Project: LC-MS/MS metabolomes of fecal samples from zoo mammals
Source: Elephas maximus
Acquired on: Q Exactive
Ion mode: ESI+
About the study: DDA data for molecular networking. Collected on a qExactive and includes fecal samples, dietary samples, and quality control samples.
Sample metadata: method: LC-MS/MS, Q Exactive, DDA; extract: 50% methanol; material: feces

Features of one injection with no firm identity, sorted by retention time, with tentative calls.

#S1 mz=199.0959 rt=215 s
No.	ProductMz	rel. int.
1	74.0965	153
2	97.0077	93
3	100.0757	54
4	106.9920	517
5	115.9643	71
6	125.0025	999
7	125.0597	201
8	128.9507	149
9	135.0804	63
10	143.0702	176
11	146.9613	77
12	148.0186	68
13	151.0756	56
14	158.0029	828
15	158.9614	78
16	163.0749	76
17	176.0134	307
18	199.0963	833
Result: Tentative composition C10H15O4+. This ion alone may not settle the call. Much of the strong signal is not assigned to this ion.

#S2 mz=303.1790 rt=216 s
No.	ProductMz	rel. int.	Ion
1	69.0137	36
2	69.0700	44	C5H9+
3	73.0648	154	C4H9O+
4	81.0697	45	C6H9+
5	83.0490	37
6	84.0806	44
7	97.0650	72	C6H9O+
8	115.0754	999	C6H11O2+
9	119.0856	378	C9H11+
10	121.1011	40
11	159.1166	552	C12H15+
12	175.1479	42	C13H19+
13	180.9474	40
14	193.0493	507
15	203.1428	908	C14H19O+
16	221.1528	206	C14H21O2+ (CH6O4 lost)
17	231.1367	65
18	259.1089	58
Result: Ion C15H27O6+, likely [M+H]+ of C15H26O6; structure open.

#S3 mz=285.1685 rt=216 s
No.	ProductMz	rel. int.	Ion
1	69.0699	175	C5H9+
2	73.0648	186	C4H9O+
3	95.0854	112	C7H11+
4	97.0650	99	C6H9O+
5	107.0855	136	C8H11+
6	109.1014	107	C8H13+
7	115.0753	999	C6H11O2+
8	119.0855	380	C9H11+
9	121.1011	105	C9H13+
10	159.1168	822	C12H15+
11	161.1323	96	C12H17+
12	163.1120	165	C11H15O+
13	175.1480	119	C13H19+
14	189.1277	81	C13H17O+ (C2H8O4 lost)
15	203.1428	850	C14H19O+ (CH6O4 lost)
16	221.1536	298	C14H21O2+ (CH2O2 + H2O lost)
17	231.1372	207	C15H19O2+ (3 H2O lost)
18	285.1644	130
Result: Ion C15H25O5+, likely [M+H]+ of C15H24O5; structure open.

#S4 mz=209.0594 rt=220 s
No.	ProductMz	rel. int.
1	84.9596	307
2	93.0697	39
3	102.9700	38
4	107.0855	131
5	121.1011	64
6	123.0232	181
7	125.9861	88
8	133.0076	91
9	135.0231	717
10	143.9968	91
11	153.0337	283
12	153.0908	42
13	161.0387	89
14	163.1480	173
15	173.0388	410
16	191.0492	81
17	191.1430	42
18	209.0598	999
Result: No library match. No confident formula. Mass differences fit H2O to 191.0492, 2 H2O to 173.0388.

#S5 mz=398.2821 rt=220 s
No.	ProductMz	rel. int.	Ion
1	69.9291	19
2	72.0808	540	C4H10N+
3	84.0810	132	C5H10N+
4	92.0693	18
5	271.1018	22
6	309.1984	38
7	310.1797	28
8	315.2052	20
9	327.2097	319	C17H31N2O2S+ (C4H9N lost)
10	329.2592	47	C21H33N2O+ (H7NOS lost)
11	380.7933	26
12	381.2566	999	C21H37N2O2S+ (NH3 lost)
13	398.2854	231	C21H40N3O2S+ precursor
Result: Tentative composition C21H40N3O2S+.

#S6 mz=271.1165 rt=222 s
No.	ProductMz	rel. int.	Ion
1	57.0338	51	C3H5O+
2	75.0441	26
3	103.0388	26
4	124.0757	14
5	133.1013	11
6	138.0675	99
7	139.0754	19
8	154.0624	166	C8H10O3+•
9	169.0859	999	C9H13O3+
10	181.0857	14
11	182.0570	11
12	197.0807	426	C10H13O4+ (C3H6O2 lost)
13	271.1156	20	C13H19O6+ precursor
Result: Tentatively [2-(3,4,5-trimethoxyphenyl)-1,3-dioxolan-4-yl]methanol, COc1cc(C2OCC(CO)O2)cc(OC)c1OC (C13H18O6, [M+H]+).
Chance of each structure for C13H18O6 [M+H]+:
  0.56 [2-(3,4,5-trimethoxyphenyl)-1,3-dioxolan-4-yl]methanol, COc1cc(C2OCC(CO)O2)cc(OC)c1OC
  0.44 none of these

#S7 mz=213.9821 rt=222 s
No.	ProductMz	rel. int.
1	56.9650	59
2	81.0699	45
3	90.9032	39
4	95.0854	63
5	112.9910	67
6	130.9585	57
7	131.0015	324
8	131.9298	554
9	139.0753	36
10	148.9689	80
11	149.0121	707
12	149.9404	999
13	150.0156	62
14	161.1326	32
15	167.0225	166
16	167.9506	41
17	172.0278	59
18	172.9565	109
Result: Likely inorganic or metal-containing ion.

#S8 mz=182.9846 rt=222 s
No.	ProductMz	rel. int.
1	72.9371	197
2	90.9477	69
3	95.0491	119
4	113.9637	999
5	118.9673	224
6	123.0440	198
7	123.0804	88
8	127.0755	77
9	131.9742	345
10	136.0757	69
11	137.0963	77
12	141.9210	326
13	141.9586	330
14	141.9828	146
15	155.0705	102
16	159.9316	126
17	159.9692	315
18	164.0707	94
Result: Reads as iron adduct ion (FeC5H7N2O2+). This scan alone may not settle the call.

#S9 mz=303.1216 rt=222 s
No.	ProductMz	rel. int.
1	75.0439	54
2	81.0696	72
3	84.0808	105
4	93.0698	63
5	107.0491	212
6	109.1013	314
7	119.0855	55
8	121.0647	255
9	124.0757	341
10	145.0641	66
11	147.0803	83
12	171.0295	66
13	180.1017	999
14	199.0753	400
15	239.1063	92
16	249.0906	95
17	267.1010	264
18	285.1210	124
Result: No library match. No confident formula. Mass differences fit 2 H2O to 267.1010. Low-mass fragments fit 124.0757 C7H10NO+, 121.0647 C8H9O+, 119.0855 C9H11+, 109.1013 C8H13+, 107.0491 C7H7O+, 93.0698 C7H9+, 84.0808 C5H10N+, 81.0696 C6H9+, 75.0439 C3H7O2+.

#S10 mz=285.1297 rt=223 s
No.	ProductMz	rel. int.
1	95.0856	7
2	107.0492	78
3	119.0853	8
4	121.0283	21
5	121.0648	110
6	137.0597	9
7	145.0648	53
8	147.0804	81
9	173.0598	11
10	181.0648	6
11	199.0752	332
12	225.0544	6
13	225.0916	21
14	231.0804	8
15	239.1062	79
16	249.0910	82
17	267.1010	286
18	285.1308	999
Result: Reads as calcium adduct ion (CaC12H25N2OS+).

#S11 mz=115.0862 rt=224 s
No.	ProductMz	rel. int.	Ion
1	56.0498	27	C3H6N+ (C2H5NO lost)
2	58.0654	220	C3H8N+ (C2H3NO lost)
3	87.0917	147	C4H11N2+ (CO lost)
4	115.0866	999	C5H11N2O+ precursor
Result: Tentatively 1,3-Dimethyl-2-imidazolidinone, CN1CCN(C)C1=O (C5H10N2O, [M+H]+).
Chance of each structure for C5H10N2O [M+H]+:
  0.68 1,3-Dimethyl-2-imidazolidinone, CN1CCN(C)C1=O
  0.07 1-methylpiperazin-2-one, CN1CCNCC1=O
  0.25 none of these

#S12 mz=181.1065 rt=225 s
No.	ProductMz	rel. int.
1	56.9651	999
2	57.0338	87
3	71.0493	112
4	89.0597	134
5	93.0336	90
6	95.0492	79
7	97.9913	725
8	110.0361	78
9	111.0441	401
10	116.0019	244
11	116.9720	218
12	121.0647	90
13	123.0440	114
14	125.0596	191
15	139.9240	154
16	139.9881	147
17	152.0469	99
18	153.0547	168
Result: Tentative composition C7H17O5+. This scan alone may not settle the call. Much of the strong signal is not assigned to this ion.

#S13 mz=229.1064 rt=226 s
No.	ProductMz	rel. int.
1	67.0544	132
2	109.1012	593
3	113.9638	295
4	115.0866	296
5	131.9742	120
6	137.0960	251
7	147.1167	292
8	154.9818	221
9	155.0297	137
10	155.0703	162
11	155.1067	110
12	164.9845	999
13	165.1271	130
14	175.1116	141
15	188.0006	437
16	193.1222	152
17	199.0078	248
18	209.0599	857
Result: The ion is C11H17O5+. This scan alone may not settle the call. Much of the strong signal is not assigned to this ion.

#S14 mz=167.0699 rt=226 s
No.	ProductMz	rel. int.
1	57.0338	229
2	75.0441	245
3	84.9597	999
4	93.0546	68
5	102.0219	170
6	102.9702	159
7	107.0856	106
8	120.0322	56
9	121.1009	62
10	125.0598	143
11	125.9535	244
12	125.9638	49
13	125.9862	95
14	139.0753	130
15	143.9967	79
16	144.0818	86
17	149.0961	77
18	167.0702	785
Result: The ion is C9H11O3+. This scan alone may not settle the call.

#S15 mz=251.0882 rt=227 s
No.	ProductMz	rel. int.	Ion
1	59.0494	999	C3H7O+
2	81.0698	152	C6H9+
3	93.0700	167	C7H9+
4	95.0856	80	C7H11+
5	107.0491	214	C7H7O+
6	107.0859	91	C8H11+
7	115.0866	157
8	131.0856	178	C10H11+
9	137.0690	79
10	145.1013	188
11	149.0119	95
12	159.1167	82
13	177.0914	84	C11H13O2+ (H3NaO3 lost)
14	187.1480	192
15	195.0724	87
16	221.0873	82
17	233.1532	231
18	251.0882	454	C11H16NaO5+ precursor
Result: Ion C11H16NaO5+, likely [M+Na]+ of C11H16O5; structure open. This ion alone may not settle the call.

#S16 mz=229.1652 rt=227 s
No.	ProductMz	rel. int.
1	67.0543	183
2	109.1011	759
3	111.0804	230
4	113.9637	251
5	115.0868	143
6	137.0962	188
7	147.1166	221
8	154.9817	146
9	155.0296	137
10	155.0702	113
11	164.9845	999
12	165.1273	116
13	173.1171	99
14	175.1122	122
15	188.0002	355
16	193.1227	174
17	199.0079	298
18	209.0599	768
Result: The ion is C10H21N4O2+. This scan alone may not settle the call. Much of the strong signal is not assigned to this ion.

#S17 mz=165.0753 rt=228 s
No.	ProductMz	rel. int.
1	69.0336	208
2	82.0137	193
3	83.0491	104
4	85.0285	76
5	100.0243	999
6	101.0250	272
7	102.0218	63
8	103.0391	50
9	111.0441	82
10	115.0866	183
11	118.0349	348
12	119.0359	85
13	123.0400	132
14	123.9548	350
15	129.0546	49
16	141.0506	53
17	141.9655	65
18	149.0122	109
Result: Ion C6H13O5+, likely [M+H]+ of C6H12O5; structure open. Much of the strong signal is not assigned to this ion.

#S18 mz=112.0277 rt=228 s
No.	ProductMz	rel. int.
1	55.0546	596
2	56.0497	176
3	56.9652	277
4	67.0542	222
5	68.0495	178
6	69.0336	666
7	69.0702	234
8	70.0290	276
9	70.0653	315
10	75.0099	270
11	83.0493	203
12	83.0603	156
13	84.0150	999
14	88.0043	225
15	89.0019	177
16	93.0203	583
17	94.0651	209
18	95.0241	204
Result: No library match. No confident formula. Low-mass fragments fit 95.0241 C4H3N2O+, 70.0290 C3H4NO+.

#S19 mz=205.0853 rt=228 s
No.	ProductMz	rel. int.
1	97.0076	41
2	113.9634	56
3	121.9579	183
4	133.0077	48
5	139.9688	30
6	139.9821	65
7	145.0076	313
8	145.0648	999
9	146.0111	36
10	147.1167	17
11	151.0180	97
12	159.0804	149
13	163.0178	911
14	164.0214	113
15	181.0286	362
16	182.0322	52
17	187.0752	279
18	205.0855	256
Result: The ion is C12H13O3+. Much of the strong signal is not assigned to this ion.

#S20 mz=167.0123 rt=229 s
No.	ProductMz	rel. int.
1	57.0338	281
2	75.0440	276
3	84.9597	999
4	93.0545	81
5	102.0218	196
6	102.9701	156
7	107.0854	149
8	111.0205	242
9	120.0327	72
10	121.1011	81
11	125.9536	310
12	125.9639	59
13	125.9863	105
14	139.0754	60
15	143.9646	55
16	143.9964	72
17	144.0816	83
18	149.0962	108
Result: Likely inorganic or metal-containing ion. This scan alone may not settle the call.

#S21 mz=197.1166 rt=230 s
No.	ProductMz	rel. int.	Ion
1	72.9371	103
2	83.0491	161	C5H7O+
3	107.0854	299	C8H11+ (C3H6O3 lost)
4	113.0596	472	C6H9O2+ (C5H8O lost)
5	113.9637	999
6	114.9654	110
7	115.9641	87
8	131.9742	351
9	133.0344	149
10	133.1011	152	C10H13+ (CH2O2 + H2O lost)
11	137.0960	261	C9H13O+ (C2H4O2 lost)
12	141.0544	103	C7H9O3+ (C4H8 lost)
13	151.1116	143	C10H15O+ (CH2O2 lost)
14	156.0506	144
15	161.0958	108	C11H13O+ (2 H2O lost)
16	167.1065	148	C10H15O2+ (CH2O lost)
17	179.1065	460	C11H15O2+ (H2O lost)
18	197.1169	817	C11H17O3+ precursor
Result: The ion is C11H17O3+.

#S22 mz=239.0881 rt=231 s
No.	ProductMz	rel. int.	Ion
1	81.0699	80	C6H9+
2	83.0855	63	C6H11+
3	89.0597	80	C4H9O2+
4	95.0854	191	C7H11+
5	96.0887	108
6	107.0854	59	C8H11+
7	109.1011	92	C8H13+
8	110.1044	70
9	121.1012	55	C9H13+
10	122.1043	67
11	124.1203	57
12	137.0961	65	C9H13O+
13	163.0759	50	C10H11O2+ (H5NaO3 lost)
14	165.0911	54	C10H13O2+ (H3NaO3 lost)
15	167.9936	59
16	177.9924	139
17	197.1170	125
18	239.0886	999	C10H16NaO5+ precursor
Result: Tentative composition C10H16NaO5+. This ion alone may not settle the call.

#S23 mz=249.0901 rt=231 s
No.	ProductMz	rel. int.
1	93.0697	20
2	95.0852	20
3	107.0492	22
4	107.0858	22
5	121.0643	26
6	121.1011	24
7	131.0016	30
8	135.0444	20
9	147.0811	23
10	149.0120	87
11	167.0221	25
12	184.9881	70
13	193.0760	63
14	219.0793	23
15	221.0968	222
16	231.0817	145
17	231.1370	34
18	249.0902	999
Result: Tentative composition C17H13O2+.

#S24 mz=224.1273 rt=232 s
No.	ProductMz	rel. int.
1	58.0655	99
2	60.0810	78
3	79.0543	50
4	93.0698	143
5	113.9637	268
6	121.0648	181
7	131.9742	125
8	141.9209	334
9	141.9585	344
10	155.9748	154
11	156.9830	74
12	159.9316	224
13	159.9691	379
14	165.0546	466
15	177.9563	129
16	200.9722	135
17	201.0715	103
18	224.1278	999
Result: Tentative composition C12H18NO3+. This ion alone may not settle the call. Much of the strong signal is not assigned to this ion.

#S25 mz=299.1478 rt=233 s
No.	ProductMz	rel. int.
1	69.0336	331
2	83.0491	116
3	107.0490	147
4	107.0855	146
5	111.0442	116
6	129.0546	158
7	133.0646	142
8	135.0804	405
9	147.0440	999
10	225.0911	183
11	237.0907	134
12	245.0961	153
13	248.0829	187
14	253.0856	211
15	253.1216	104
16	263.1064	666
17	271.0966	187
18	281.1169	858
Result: The ion is C15H23O6+. This scan alone may not settle the call.
